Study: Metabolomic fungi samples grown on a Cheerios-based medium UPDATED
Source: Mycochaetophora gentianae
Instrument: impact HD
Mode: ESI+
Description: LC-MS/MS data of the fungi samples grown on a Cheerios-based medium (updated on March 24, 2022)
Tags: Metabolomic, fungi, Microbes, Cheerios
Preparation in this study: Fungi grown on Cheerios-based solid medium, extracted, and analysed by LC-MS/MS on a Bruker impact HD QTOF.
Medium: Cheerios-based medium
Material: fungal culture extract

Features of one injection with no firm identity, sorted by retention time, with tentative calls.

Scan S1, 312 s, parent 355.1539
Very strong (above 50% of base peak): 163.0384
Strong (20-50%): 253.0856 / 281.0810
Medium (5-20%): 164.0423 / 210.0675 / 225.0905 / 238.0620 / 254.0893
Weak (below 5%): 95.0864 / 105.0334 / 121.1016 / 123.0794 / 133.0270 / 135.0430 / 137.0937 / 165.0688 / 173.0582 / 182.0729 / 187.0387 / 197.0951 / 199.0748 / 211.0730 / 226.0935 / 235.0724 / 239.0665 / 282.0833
Likely formula C21H22O5 ([M+H]+, ion C21H23O5+). Estimated probability 0.85.
Annotated peaks: 163.0384: C9H7O3+; 225.0905: C15H13O2+; 253.0856: C16H13O3+; 281.0810: C17H13O4+ (C4H10O lost)

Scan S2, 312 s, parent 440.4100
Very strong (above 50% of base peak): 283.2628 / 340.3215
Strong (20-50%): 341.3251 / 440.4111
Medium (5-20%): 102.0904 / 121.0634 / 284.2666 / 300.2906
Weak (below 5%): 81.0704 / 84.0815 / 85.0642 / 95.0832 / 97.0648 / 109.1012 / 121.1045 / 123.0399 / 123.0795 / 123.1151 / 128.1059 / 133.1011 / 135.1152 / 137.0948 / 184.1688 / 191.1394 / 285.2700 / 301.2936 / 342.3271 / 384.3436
Ion formula probably C27H54NO3+. This scan alone may not settle the call. Estimated probability 0.81.
Annotated peaks: 102.0904: C5H12NO+; 121.0634: C8H9O+; 283.2628: C18H35O2+; 340.3215: C21H42NO2+; 440.4111: precursor

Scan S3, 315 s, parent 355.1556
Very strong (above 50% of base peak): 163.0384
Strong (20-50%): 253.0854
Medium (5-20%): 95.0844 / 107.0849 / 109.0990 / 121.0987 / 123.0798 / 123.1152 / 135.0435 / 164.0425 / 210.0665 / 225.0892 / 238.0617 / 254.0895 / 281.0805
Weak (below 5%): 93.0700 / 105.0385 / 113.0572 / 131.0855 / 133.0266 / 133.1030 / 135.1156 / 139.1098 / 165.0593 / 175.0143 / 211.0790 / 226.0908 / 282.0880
Likely formula C21H22O5 ([M+H]+, ion C21H23O5+). Estimated probability 0.83.
Annotated peaks: 93.0700: C7H9+; 95.0844: C7H11+; 107.0849: C8H11+; 131.0855: C10H11+; 135.0435: C8H7O2+; 135.1156: C10H15+; 163.0384: C9H7O3+; 225.0892: C15H13O2+; 253.0854: C16H13O3+; 281.0805: C17H13O4+ (C4H10O lost)

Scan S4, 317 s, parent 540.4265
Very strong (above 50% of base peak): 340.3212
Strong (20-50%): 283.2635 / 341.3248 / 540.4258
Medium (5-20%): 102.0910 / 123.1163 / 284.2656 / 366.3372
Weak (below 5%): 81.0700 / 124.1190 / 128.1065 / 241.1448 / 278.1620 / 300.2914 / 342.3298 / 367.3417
Likely formula C31H57NO6 ([M+H]+, ion C31H58NO6+). Estimated probability 0.81.
Structure candidates for C31H57NO6 [M+H]+, most likely first: 23% CCCCCCCCCCCCCCCC(=O)OCCN1C(C)(C)CC(OC(=O)CCC(=O)O)CC1(C)C (in silico); 77% other
Annotated peaks: 102.0910: C5H12NO+; 123.1163: C9H15+; 283.2635: C18H35O2+; 340.3212: C21H42NO2+; 540.4258: precursor

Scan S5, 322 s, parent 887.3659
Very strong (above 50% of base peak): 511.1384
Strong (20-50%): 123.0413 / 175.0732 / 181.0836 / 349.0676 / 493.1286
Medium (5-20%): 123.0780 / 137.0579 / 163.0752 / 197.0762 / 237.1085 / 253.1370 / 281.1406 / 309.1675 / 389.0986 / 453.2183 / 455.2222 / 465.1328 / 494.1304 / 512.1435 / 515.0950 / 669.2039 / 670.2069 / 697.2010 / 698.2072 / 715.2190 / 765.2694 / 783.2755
No annotation.

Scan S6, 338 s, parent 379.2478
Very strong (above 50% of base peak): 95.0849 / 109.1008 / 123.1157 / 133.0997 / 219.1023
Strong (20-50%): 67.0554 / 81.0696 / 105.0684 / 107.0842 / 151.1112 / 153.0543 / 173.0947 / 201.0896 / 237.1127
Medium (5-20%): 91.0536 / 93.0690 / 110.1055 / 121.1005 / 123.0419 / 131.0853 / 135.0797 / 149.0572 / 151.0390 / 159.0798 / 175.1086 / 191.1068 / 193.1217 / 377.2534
Likely formula C22H34O5 ([M+H]+, ion C22H35O5+). Estimated probability 0.83.
Annotated peaks: 81.0696: C6H9+; 91.0536: C7H7+; 93.0690: C7H9+; 95.0849: C7H11+; 107.0842: C8H11+; 109.1008: C8H13+; 121.1005: C9H13+; 123.1157: C9H15+; 131.0853: C10H11+; 135.0797: C9H11O+; 151.0390: C8H7O3+; 151.1112: C10H15O+; 153.0543: C8H9O3+; 159.0798: C11H11O+; 173.0947: C12H13O+; 191.1068: C12H15O2+; 193.1217: C12H17O2+; 201.0896: C13H13O2+

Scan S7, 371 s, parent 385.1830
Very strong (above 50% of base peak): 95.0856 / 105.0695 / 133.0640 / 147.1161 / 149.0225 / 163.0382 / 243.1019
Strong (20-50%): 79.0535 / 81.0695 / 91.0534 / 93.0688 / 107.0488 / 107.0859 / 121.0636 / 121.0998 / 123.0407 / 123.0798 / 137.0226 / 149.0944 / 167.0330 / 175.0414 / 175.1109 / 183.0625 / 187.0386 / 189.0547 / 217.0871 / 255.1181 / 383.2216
Low-mass fragments fit 147.1161 C11H15+, 107.0859 C8H11+, 107.0488 C7H7O+, 105.0695 C8H9+, 95.0856 C7H11+, 91.0534 C7H7+, 81.0695 C6H9+, 79.0535 C6H7+.

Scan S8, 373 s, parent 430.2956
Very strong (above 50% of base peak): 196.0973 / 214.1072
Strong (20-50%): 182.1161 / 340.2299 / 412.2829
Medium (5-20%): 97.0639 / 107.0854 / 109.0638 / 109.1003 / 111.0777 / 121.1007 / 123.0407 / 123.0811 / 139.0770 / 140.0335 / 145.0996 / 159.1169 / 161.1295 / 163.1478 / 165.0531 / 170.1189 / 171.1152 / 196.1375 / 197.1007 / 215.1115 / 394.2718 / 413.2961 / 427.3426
Ion formula probably C26H40NO4+. This scan alone may not settle the call.

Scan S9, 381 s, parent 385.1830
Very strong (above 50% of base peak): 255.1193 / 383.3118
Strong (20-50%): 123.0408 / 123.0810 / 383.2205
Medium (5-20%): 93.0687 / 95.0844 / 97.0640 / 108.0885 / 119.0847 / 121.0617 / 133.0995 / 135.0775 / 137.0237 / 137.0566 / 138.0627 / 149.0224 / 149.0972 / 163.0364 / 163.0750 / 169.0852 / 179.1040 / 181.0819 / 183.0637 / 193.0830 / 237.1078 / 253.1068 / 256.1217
Low-mass fragments fit 119.0847 C9H11+.

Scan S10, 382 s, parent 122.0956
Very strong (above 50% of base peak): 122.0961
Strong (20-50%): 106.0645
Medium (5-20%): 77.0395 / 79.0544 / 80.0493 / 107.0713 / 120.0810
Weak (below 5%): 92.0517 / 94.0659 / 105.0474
Likely formula C8H11N ([M+H]+, ion C8H12N+). Estimated probability 0.89.
Structure candidates for C8H11N [M+H]+, most likely first: 21% 2,4,6-Trimethylpyridine, Cc1cc(C)nc(C)c1; 4% 3,5-Xylidine, Cc1cc(C)cc(N)c1; 3% 2,3-Xylidine, Cc1cccc(N)c1C; 3% 2,4-Dimethylaniline, Cc1ccc(N)c(C)c1; 69% other
Annotated peaks: 79.0544: C6H7+ (C2H5N lost); 80.0493: C5H6N+ (C3H6 lost); 106.0645: C7H8N+ (CH4 lost); 122.0961: precursor

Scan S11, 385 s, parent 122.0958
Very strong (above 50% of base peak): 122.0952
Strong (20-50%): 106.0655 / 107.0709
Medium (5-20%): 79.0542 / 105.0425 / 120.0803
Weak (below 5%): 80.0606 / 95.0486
Likely formula C8H11N ([M+H]+, ion C8H12N+).

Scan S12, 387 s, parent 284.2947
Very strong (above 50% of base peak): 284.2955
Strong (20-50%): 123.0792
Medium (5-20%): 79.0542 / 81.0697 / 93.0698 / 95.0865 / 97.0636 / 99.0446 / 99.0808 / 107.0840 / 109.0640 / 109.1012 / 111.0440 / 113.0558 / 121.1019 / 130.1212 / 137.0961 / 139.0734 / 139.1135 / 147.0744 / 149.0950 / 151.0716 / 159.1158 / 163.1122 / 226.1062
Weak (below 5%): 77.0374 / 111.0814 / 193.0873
Ion formula probably C18H38NO+.

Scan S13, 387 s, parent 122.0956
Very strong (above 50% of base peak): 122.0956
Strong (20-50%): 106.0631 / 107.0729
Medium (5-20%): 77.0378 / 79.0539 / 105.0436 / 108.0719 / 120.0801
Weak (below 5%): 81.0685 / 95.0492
Likely formula C8H11N ([M+H]+, ion C8H12N+). Estimated probability 0.89.
Structure candidates for C8H11N [M+H]+, most likely first: 21% 2,4,6-Trimethylpyridine, Cc1cc(C)nc(C)c1; 4% 3,5-Xylidine, Cc1cc(C)cc(N)c1; 3% 2,3-Xylidine, Cc1cccc(N)c1C; 3% 2,4-Dimethylaniline, Cc1ccc(N)c(C)c1; 69% other
Annotated peaks: 77.0378: C6H5+ (C2H7N lost); 79.0539: C6H7+ (C2H5N lost); 107.0729: C7H9N+•; 122.0956: precursor

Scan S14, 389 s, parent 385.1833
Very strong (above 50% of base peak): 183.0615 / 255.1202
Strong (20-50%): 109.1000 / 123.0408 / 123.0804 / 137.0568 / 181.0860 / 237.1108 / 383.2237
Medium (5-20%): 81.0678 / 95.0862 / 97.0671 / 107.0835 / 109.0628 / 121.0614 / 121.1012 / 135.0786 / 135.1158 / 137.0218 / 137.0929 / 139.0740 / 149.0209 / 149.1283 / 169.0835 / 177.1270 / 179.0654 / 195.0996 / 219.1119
Low-mass fragments fit 149.1283 C6H17N2O2+, 135.1158 C10H15+, 121.1012 C9H13+.

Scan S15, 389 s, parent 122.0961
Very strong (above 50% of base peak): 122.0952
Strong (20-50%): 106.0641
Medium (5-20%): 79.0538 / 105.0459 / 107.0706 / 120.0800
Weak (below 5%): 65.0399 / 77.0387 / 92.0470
Likely formula C8H11N ([M+H]+, ion C8H12N+).

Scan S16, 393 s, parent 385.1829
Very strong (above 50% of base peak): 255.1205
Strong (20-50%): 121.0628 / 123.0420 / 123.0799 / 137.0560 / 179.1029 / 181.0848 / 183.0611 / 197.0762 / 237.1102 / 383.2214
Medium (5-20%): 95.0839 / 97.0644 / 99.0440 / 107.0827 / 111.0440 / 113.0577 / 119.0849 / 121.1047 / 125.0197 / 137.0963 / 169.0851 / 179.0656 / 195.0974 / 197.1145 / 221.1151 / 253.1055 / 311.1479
Low-mass fragments fit 137.0963 C9H13O+, 119.0849 C9H11+, 111.0440 C6H7O2+, 99.0440 C5H7O2+, 97.0644 C6H9O+.

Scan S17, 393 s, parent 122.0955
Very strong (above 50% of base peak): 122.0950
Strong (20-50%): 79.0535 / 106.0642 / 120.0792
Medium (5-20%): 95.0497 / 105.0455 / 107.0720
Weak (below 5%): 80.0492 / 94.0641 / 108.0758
Likely formula C8H11N ([M+H]+, ion C8H12N+). Estimated probability 0.89.
Structure candidates for C8H11N [M+H]+, most likely first: 21% 2,4,6-Trimethylpyridine, Cc1cc(C)nc(C)c1; 4% 3,5-Xylidine, Cc1cc(C)cc(N)c1; 3% 2,3-Xylidine, Cc1cccc(N)c1C; 3% 2,4-Dimethylaniline, Cc1ccc(N)c(C)c1; 69% other
Annotated peaks: 79.0535: C6H7+ (C2H5N lost); 80.0492: C5H6N+ (C3H6 lost); 94.0641: C6H8N+ (C2H4 lost); 106.0642: C7H8N+ (CH4 lost); 107.0720: C7H9N+•; 122.0950: precursor

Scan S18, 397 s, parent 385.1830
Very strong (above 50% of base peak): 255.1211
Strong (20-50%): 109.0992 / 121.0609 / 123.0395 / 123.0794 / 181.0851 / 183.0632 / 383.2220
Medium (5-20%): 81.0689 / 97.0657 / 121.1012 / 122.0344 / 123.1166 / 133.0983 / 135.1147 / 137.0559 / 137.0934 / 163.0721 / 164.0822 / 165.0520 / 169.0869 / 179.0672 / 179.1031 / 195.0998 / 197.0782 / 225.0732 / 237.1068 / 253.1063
Low-mass fragments fit 123.1166 C9H15+, 122.0344 C5H4N3O+, 121.1012 C9H13+.

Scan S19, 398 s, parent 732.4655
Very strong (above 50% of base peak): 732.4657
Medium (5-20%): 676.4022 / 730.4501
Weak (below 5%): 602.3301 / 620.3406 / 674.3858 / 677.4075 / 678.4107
Formula candidates: C39H67NNaO10+ (score 0.44, explains 100%). Mass differences fit C4H8 to 676.4022.
